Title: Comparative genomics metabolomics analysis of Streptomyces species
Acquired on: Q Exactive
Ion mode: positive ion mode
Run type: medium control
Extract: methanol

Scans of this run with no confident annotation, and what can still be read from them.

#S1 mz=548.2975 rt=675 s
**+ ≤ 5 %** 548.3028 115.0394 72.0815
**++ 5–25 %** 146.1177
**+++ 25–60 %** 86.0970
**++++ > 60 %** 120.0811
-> By mass alone: 146.1177 C7H16NO2+, 120.0811 C8H10N+, 86.0970 C5H12N+. Formula candidates: C26H47NO9P+ 0.49.

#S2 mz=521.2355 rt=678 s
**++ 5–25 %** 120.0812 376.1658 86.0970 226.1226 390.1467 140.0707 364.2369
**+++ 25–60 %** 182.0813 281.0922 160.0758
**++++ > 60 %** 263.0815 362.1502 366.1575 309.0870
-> By mass alone: 140.0707 C7H10NO2+, 120.0812 C8H10N+, 86.0970 C5H12N+.

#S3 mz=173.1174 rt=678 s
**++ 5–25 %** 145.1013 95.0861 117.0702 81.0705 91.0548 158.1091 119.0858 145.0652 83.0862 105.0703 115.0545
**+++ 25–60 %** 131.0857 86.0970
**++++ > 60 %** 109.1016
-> Mass differences fit 3 H2O to 119.0858, CH2O2 + H2O to 109.1016. By mass alone: 109.1016 C8H13+, 95.0861 C7H11+, 81.0705 C6H9+.

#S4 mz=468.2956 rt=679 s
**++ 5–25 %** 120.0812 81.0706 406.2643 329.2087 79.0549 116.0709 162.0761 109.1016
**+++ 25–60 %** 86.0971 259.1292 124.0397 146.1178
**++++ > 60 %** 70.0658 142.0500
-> Ion formula probably C25H42NO7+. Confidence 0.89.
Peak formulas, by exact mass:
m/z 162.0761 C6H12NO4+
m/z 146.1178 C7H16NO2+
m/z 142.0500 C6H8NO3+
m/z 124.0397 C6H6NO2+
m/z 120.0812 C8H10N+
m/z 116.0709 C5H10NO2+
m/z 109.1016 C8H13+
m/z 86.0971 C5H12N+
m/z 81.0706 C6H9+
m/z 79.0549 C6H7+
m/z 70.0658 C4H8N+

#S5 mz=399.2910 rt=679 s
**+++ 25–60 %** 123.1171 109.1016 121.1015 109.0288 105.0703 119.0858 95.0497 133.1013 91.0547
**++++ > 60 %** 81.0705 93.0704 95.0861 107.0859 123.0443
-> By mass alone: 133.1013 C10H13+, 123.1171 C9H15+, 123.0443 C7H7O2+, 121.1015 C9H13+, 119.0858 C9H11+, 109.1016 C8H13+, 109.0288 C6H5O2+, 107.0859 C8H11+, 105.0703 C8H9+, 95.0861 C7H11+, 95.0497 C6H7O+, 93.0704 C7H9+, 91.0547 C7H7+.

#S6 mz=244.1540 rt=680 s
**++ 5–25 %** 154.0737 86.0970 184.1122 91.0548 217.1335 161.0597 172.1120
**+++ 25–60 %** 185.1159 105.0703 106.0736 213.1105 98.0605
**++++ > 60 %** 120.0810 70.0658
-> Ion formula probably C12H22NO4+. Confidence 0.71.
Peak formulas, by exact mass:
m/z 172.1120 C12H14N+
m/z 120.0810 C8H10N+
m/z 105.0703 C8H9+
m/z 98.0605 C5H8NO+
m/z 91.0548 C7H7+
m/z 86.0970 C5H12N+
m/z 70.0658 C4H8N+

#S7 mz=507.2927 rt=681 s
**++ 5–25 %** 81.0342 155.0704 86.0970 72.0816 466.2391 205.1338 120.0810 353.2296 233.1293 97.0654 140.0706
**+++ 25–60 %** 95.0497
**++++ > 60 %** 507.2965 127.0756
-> By mass alone: 155.0704 C8H11O3+, 140.0706 C7H10NO2+, 127.0756 C7H11O2+, 120.0810 C8H10N+, 97.0654 C6H9O+, 95.0497 C6H7O+, 86.0970 C5H12N+.

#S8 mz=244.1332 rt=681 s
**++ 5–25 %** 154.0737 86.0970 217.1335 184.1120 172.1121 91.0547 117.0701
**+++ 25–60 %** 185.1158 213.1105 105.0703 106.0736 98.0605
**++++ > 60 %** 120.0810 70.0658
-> Likely formula C15H17NO2 ([M+H]+, ion C15H18NO2+). Confidence 0.76.
Peak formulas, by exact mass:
m/z 184.1120 C13H14N+
m/z 172.1121 C12H14N+
m/z 120.0810 C8H10N+
m/z 117.0701 C9H9+
m/z 105.0703 C8H9+
m/z 98.0605 C5H8NO+
m/z 91.0547 C7H7+
m/z 86.0970 C5H12N+
m/z 70.0658 C4H8N+

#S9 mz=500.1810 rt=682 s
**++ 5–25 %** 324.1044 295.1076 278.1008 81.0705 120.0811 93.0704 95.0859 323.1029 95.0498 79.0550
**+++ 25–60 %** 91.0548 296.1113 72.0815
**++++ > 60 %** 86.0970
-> By mass alone: 120.0811 C8H10N+, 95.0859 C7H11+, 95.0498 C6H7O+, 93.0704 C7H9+, 91.0548 C7H7+, 86.0970 C5H12N+, 81.0705 C6H9+.

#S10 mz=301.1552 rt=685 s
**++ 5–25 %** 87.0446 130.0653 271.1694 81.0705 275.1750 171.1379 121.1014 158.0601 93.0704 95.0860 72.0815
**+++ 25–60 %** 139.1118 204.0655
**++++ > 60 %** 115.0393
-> By mass alone: 171.1379 C10H19O2+, 158.0601 C10H8NO+, 139.1118 C9H15O+, 130.0653 C9H8N+, 121.1014 C9H13+, 115.0393 C5H7O3+, 95.0860 C7H11+, 93.0704 C7H9+, 87.0446 C4H7O2+, 81.0705 C6H9+. Formula candidates: C17H21N2O3+ 0.20.

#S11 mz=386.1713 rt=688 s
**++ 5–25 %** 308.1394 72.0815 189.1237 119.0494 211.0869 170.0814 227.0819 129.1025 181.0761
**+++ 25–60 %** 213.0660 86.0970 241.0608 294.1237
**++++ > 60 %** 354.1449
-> Mass differences fit CH4O to 354.1449. Formula candidates: C20H24N3O5+ 0.74. If right, neutral C20H23N3O5, [M+H]+. Under C20H24N3O5+: main product ions: 354.1449 C19H20N3O4+, 308.1394 C18H18N3O2+, 294.1237 C17H16N3O2+, 241.0608 C13H9N2O3+, 227.0819 C13H11N2O2+, 213.0660 C12H9N2O2+, 211.0869 C13H11N2O+, 189.1237 C8H17N2O3+, 181.0761 C12H9N2+, 170.0814 C8H12NO3+, 129.1025 C6H13N2O+, 119.0494 C8H7O+, 86.0970 C5H12N+, 72.0815 C4H10N+.

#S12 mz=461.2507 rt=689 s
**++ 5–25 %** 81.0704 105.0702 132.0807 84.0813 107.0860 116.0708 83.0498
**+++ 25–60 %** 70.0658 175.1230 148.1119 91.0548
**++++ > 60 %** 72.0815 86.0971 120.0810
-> By mass alone: 148.1119 C10H14N+, 132.0807 C9H10N+, 120.0810 C8H10N+, 116.0708 C5H10NO2+, 107.0860 C8H11+, 105.0702 C8H9+, 91.0548 C7H7+, 86.0971 C5H12N+, 84.0813 C5H10N+, 83.0498 C5H7O+, 81.0704 C6H9+.

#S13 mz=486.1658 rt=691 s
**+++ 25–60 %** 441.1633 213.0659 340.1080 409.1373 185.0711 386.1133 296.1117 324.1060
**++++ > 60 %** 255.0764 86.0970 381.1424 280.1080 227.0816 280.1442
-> Mass differences fit C6H10O4 to 340.1080. By mass alone: 86.0970 C5H12N+.

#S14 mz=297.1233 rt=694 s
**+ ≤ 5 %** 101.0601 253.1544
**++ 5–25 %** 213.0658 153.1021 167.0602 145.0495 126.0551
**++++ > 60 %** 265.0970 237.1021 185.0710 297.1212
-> Mass differences fit CH4O to 265.0970, C2H4O2 to 237.1021. Formula candidates: C17H17N2O3+ 0.88. If right, neutral C17H16N2O3, [M+H]+. Under C17H17N2O3+: fragment formulas: 265.0970 C16H13N2O2+, 237.1021 C15H13N2O+, 213.0658 C12H9N2O2+, 185.0710 C11H9N2O+, 167.0602 C11H7N2+, 126.0551 C6H8NO2+, 101.0601 C5H9O2+.

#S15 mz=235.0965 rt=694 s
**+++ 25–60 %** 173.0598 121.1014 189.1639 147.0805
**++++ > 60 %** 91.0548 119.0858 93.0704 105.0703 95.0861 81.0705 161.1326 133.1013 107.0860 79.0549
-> Likely formula C13H14O4 ([M+H]+, ion C13H15O4+). Confidence 0.76.
Peak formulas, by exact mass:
m/z 173.0598 C11H9O2+
m/z 147.0805 C10H11O+
m/z 133.1013 C10H13+
m/z 121.1014 C9H13+
m/z 119.0858 C9H11+
m/z 107.0860 C8H11+
m/z 105.0703 C8H9+
m/z 95.0861 C7H11+
m/z 93.0704 C7H9+
m/z 91.0548 C7H7+
m/z 81.0705 C6H9+
m/z 79.0549 C6H7+

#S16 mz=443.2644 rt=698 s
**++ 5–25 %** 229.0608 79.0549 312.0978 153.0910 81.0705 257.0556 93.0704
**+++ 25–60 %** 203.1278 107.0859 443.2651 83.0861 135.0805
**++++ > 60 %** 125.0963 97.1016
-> Likely formula C23H38O8 ([M+H]+, ion C23H39O8+). Confidence 0.72.
Peak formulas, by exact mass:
m/z 443.2651 precursor
m/z 203.1278 C10H19O4+
m/z 153.0910 C9H13O2+
m/z 135.0805 C9H11O+
m/z 125.0963 C8H13O+
m/z 107.0859 C8H11+
m/z 97.1016 C7H13+
m/z 93.0704 C7H9+
m/z 83.0861 C6H11+
m/z 81.0705 C6H9+
m/z 79.0549 C6H7+

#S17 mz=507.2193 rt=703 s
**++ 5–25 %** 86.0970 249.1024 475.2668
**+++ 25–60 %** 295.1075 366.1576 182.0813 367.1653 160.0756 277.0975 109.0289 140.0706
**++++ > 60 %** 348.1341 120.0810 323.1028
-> By mass alone: 160.0756 C10H10NO+, 140.0706 C7H10NO2+, 120.0810 C8H10N+, 109.0289 C6H5O2+, 86.0970 C5H12N+.

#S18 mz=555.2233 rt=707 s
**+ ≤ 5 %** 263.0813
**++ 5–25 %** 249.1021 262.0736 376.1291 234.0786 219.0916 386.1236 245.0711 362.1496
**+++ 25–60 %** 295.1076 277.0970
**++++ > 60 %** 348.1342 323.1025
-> No confident match or formula.

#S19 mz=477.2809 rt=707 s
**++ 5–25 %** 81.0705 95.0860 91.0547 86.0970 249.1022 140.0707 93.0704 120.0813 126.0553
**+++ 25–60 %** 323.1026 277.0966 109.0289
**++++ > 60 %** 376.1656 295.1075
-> By mass alone: 140.0707 C7H10NO2+, 126.0553 C6H8NO2+, 120.0813 C8H10N+, 109.0289 C6H5O2+, 95.0860 C7H11+, 93.0704 C7H9+, 91.0547 C7H7+, 86.0970 C5H12N+, 81.0705 C6H9+.

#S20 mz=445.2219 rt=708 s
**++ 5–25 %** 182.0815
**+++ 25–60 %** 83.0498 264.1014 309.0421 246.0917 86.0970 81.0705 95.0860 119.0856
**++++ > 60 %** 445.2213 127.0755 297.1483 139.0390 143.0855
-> By mass alone: 143.0855 C11H11+, 139.0390 C7H7O3+, 127.0755 C7H11O2+, 119.0856 C9H11+, 95.0860 C7H11+, 86.0970 C5H12N+, 83.0498 C5H7O+, 81.0705 C6H9+.

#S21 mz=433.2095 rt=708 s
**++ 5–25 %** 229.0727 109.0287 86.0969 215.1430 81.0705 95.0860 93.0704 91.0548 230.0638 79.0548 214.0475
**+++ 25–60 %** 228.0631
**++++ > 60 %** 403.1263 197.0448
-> Likely formula C24H30N2O4 ([M+Na]+, ion C24H30N2NaO4+). This ion alone may not settle the call. Confidence 0.82.
Peak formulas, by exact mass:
m/z 228.0631 C11H11NNaO3+
m/z 215.1430 C15H19O+
m/z 214.0475 C10H9NNaO3+
m/z 197.0448 C10H8NNaO2+•
m/z 109.0287 C6H5O2+
m/z 95.0860 C7H11+
m/z 93.0704 C7H9+
m/z 91.0548 C7H7+
m/z 86.0969 C5H12N+
m/z 81.0705 C6H9+
m/z 79.0548 C6H7+

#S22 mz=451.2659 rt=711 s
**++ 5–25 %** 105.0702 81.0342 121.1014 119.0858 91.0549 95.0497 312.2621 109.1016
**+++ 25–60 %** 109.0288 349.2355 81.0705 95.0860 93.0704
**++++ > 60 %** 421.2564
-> Mass differences fit CH2O to 421.2564. By mass alone: 121.1014 C9H13+, 119.0858 C9H11+, 109.1016 C8H13+, 109.0288 C6H5O2+, 105.0702 C8H9+, 95.0860 C7H11+, 95.0497 C6H7O+, 93.0704 C7H9+, 91.0549 C7H7+, 81.0705 C6H9+.

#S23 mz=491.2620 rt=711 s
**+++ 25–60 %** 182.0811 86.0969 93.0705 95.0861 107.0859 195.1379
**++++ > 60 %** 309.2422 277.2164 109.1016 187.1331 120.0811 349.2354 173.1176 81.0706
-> By mass alone: 173.1176 C9H17O3+, 120.0811 C8H10N+, 109.1016 C8H13+, 107.0859 C8H11+, 95.0861 C7H11+, 93.0705 C7H9+, 86.0969 C5H12N+.

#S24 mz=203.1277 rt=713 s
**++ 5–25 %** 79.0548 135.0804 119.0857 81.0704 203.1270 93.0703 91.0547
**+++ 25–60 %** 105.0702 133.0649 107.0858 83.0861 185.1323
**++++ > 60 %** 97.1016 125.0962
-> [M+H]+ of C10H18O4; a weak lead is Sebacic acid, O=C(O)CCCCCCCCC(=O)O or something close to it. Confidence 0.54.
Peak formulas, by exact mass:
m/z 203.1270 precursor
m/z 135.0804 C9H11O+
m/z 133.0649 C9H9O+
m/z 125.0962 C8H13O+
m/z 119.0857 C9H11+
m/z 107.0858 C8H11+
m/z 105.0702 C8H9+
m/z 97.1016 C7H13+
m/z 93.0703 C7H9+
m/z 91.0547 C7H7+
m/z 83.0861 C6H11+
m/z 81.0704 C6H9+
m/z 79.0548 C6H7+
Ranked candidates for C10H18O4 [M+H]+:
COC(=O)CCCCCCCC(=O)O, p=0.19
Sebacic acid, O=C(O)CCCCCCCCC(=O)O, p=0.16
something else, p=0.65

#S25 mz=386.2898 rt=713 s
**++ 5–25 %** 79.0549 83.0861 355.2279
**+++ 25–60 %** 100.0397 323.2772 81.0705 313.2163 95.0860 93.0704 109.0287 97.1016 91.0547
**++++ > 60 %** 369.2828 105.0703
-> The ion is C21H40NO5+. Confidence 1.00.
Peak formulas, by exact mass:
m/z 109.0287 C6H5O2+
m/z 105.0703 C8H9+
m/z 97.1016 C7H13+
m/z 95.0860 C7H11+
m/z 93.0704 C7H9+
m/z 91.0547 C7H7+
m/z 83.0861 C6H11+
m/z 81.0705 C6H9+
m/z 79.0549 C6H7+

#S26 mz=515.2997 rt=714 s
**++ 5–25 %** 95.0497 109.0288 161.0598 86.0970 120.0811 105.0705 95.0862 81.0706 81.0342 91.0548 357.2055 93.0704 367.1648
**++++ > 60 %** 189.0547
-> By mass alone: 120.0811 C8H10N+, 109.0288 C6H5O2+, 105.0705 C8H9+, 95.0862 C7H11+, 95.0497 C6H7O+, 93.0704 C7H9+, 91.0548 C7H7+, 86.0970 C5H12N+.

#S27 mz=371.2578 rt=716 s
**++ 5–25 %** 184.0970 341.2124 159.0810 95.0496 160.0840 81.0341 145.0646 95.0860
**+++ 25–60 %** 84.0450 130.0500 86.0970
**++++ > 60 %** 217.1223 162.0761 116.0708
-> By mass alone: 162.0761 C6H12NO4+, 130.0500 C5H8NO3+, 116.0708 C5H10NO2+, 95.0860 C7H11+, 95.0496 C6H7O+, 86.0970 C5H12N+, 84.0450 C4H6NO+, 81.0341 C5H5O+.

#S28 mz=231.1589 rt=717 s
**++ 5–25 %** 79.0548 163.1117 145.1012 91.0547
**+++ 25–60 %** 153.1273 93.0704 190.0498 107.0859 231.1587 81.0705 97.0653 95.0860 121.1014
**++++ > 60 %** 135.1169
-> [M+H]+ of C12H22O4; a weak lead is 11-methoxy-11-oxoundecanoic acid, COC(=O)CCCCCCCCCC(=O)O or something close to it. Confidence 0.51.
Peak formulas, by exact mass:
m/z 231.1587 precursor
m/z 163.1117 C11H15O+
m/z 153.1273 C10H17O+
m/z 145.1012 C11H13+
m/z 135.1169 C10H15+
m/z 121.1014 C9H13+
m/z 107.0859 C8H11+
m/z 97.0653 C6H9O+
m/z 95.0860 C7H11+
m/z 93.0704 C7H9+
m/z 91.0547 C7H7+
m/z 81.0705 C6H9+
m/z 79.0548 C6H7+
Ranked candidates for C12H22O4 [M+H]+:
11-methoxy-11-oxoundecanoic acid, COC(=O)CCCCCCCCCC(=O)O, p=0.21
Dodecanedioic acid, O=C(O)CCCCCCCCCCC(=O)O, p=0.13
something else, p=0.66

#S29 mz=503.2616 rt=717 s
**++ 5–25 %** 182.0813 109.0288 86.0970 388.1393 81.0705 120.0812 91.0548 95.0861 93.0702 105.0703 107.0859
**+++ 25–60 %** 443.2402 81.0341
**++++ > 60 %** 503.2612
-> By mass alone: 120.0812 C8H10N+, 109.0288 C6H5O2+, 107.0859 C8H11+, 105.0703 C8H9+, 95.0861 C7H11+, 93.0702 C7H9+, 91.0548 C7H7+, 86.0970 C5H12N+, 81.0705 C6H9+, 81.0341 C5H5O+.
